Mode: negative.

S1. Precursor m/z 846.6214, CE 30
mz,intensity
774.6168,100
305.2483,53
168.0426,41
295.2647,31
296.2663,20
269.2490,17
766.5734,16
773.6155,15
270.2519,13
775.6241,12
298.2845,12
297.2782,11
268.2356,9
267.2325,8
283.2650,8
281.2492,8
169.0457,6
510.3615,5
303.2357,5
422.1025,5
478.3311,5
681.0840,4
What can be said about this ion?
The ion is C46H89NO10P-. A better scan would help confirm this. Observed at 15.7 min.

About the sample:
Organism: Caenorhabditis elegans
Mass spectrometer: Thermo Orbitrap ID-X Tribrid
Preparation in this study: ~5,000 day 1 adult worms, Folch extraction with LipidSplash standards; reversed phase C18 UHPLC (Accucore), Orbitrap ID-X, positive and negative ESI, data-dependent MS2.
Time: day 1 adult
Medium: NGM plates with OP50, 51 mM NaCl
Method: negative mode lipidomics, C18
Material: whole worms (day 1 adults)
Genotype: wild type
Project: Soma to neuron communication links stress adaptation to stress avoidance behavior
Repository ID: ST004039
